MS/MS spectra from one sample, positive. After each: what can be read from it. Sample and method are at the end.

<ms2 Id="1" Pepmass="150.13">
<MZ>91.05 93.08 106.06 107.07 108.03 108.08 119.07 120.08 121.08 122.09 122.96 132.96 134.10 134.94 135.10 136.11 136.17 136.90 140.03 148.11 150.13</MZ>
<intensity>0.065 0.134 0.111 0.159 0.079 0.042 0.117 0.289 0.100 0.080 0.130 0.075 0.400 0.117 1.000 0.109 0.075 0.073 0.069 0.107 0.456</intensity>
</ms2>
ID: Tentative composition C10H16N+. This scan alone may not settle the call. Retention 233 s.

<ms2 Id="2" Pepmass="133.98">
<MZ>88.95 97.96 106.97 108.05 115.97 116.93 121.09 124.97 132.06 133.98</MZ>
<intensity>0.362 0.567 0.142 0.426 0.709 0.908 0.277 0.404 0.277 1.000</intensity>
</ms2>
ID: Likely inorganic or metal-containing ion. Retention 233 s.

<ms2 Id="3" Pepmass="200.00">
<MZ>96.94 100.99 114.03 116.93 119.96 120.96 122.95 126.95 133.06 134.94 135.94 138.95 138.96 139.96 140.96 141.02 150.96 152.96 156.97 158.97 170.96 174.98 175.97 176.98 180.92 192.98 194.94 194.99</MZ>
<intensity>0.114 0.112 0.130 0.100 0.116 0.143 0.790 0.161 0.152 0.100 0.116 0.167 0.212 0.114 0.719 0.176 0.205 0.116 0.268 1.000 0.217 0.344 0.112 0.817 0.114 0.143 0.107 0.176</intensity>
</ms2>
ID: Likely inorganic or metal-containing ion. Retention 238 s.

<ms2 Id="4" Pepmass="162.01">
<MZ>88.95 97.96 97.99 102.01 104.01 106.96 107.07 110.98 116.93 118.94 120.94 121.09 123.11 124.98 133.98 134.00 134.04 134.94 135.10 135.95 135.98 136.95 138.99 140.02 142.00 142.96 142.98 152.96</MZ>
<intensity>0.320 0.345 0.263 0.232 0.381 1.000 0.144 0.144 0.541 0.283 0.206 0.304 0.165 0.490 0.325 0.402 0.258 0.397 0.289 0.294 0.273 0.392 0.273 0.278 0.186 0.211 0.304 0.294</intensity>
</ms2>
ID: Likely inorganic or metal-containing ion. Retention 241 s.

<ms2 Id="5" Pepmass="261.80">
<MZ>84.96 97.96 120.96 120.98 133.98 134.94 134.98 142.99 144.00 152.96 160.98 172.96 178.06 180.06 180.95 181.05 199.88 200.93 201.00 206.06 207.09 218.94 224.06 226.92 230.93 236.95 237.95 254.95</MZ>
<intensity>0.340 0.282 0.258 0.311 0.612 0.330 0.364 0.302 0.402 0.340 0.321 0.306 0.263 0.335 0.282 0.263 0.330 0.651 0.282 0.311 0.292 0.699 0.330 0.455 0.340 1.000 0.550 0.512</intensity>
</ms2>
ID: Likely inorganic or metal-containing ion. Retention 243 s.

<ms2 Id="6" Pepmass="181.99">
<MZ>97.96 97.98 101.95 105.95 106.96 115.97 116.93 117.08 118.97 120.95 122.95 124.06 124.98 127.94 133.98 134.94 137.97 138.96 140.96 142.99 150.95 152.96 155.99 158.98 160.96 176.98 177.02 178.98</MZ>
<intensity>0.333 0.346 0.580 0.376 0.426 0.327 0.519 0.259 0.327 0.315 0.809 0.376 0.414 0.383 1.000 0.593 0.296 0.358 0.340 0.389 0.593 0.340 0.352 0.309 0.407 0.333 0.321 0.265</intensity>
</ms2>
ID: Likely inorganic or metal-containing ion. Retention 257 s.

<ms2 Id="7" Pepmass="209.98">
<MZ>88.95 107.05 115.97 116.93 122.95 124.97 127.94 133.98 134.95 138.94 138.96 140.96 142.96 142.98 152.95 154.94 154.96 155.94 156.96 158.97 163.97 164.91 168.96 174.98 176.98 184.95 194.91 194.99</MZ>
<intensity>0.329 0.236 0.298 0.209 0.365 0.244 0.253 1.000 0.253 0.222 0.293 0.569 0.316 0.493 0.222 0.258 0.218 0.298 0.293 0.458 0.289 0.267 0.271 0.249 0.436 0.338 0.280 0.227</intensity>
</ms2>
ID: Likely inorganic or metal-containing ion. Retention 258 s.

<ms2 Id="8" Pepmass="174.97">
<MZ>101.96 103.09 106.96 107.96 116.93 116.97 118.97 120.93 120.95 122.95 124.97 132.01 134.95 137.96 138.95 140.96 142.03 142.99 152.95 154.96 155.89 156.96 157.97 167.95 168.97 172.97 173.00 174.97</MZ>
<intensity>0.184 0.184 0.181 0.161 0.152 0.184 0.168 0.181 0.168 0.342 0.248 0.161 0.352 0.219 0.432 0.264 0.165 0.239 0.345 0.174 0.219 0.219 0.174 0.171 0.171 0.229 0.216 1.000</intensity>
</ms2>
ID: Likely inorganic or metal-containing ion. Retention 259 s.

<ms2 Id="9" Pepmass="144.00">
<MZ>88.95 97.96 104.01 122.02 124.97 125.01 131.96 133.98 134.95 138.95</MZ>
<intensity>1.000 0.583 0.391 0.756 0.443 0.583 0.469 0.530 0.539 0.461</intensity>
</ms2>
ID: Likely inorganic or metal-containing ion. Retention 267 s.

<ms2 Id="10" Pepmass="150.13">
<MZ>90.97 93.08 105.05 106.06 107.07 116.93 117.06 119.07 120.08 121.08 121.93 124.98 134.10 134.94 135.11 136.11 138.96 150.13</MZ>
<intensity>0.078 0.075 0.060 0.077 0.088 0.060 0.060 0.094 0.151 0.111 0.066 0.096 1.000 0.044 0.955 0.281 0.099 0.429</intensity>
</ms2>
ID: Ion formula C10H16N+; adduct and structure open. This scan alone may not settle the call. Retention 267 s.

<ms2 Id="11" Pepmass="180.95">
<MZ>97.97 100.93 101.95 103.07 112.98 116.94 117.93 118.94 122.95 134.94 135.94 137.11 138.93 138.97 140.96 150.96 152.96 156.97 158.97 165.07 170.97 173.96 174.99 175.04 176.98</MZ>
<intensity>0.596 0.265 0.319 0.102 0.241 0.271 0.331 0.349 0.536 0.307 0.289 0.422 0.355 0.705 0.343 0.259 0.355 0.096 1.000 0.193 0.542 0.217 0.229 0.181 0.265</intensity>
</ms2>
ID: Likely inorganic or metal-containing ion. Retention 271 s.

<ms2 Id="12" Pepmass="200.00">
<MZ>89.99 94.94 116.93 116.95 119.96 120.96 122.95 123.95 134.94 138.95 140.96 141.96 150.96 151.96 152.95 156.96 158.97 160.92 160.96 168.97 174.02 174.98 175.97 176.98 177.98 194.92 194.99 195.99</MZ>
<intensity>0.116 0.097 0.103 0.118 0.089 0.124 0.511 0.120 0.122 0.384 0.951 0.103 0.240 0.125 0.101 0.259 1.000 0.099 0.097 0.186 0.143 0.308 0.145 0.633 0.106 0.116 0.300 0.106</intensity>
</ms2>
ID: Likely inorganic or metal-containing ion. Retention 272 s.

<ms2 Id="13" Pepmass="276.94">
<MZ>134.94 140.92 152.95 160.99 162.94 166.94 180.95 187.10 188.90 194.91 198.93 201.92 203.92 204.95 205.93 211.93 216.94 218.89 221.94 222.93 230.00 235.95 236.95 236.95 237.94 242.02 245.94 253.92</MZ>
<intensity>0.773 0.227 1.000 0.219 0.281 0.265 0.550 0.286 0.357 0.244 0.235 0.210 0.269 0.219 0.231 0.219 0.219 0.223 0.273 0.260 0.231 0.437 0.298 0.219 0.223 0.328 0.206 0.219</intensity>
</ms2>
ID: Likely inorganic or metal-containing ion. Retention 273 s.

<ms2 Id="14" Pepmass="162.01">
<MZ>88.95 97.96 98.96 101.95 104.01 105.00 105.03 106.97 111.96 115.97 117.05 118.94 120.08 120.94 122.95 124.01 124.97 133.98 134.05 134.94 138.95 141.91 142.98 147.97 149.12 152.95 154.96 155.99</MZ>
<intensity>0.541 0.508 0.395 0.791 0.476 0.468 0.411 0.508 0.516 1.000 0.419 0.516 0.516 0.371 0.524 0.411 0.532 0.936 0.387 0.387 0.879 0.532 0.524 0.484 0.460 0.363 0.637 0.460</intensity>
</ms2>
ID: Likely inorganic or metal-containing ion. Retention 279 s.

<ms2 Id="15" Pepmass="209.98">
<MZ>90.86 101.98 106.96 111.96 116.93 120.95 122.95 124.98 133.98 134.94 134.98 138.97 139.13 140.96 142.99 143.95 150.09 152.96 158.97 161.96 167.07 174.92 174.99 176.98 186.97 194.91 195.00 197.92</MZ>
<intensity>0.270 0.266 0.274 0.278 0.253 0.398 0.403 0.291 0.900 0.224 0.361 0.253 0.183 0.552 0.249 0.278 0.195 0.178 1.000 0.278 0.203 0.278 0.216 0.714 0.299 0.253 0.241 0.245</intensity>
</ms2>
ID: Likely inorganic or metal-containing ion. Retention 279 s.

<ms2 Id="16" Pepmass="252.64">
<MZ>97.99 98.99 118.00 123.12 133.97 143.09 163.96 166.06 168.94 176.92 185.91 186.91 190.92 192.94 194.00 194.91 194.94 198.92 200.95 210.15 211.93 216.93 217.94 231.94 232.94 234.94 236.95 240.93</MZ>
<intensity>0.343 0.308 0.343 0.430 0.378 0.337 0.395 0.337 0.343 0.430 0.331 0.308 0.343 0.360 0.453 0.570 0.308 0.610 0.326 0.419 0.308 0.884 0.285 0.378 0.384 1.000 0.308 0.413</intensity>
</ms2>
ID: Likely inorganic or metal-containing ion. Retention 282 s.

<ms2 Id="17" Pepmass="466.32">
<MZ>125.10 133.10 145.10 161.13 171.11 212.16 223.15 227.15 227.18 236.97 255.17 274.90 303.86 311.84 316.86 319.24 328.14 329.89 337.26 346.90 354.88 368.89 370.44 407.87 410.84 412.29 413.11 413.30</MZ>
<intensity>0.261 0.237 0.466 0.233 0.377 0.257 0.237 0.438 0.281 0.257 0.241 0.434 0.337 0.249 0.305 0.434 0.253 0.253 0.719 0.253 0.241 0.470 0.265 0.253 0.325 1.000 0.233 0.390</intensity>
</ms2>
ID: Tentative composition C26H44NO6+. Retention 283 s.

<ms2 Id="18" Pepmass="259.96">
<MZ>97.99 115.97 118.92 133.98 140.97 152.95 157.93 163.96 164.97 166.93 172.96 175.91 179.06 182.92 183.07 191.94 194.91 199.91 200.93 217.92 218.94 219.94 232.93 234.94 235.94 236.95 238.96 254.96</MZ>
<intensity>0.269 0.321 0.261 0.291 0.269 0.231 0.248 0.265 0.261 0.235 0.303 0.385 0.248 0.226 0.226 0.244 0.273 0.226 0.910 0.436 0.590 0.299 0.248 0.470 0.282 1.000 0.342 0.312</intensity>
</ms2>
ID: Likely inorganic or metal-containing ion. Retention 286 s.

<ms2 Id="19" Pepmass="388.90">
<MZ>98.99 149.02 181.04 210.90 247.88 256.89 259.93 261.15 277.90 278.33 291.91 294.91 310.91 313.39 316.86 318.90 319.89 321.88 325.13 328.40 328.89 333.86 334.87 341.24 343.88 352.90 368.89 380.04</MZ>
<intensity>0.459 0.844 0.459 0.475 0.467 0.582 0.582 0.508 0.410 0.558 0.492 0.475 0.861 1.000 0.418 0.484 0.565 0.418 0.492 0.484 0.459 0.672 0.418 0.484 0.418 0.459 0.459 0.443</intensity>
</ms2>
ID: Likely inorganic or metal-containing ion. Retention 288 s.

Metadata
Species: Homo sapiens
MS platform: maXis
Material: sputum
Clinical group: cystic fibrosis
Method: maXis qTOF, positive mode
Extract: ethyl acetate then methanol
Project: 4y longitudinal
MassIVE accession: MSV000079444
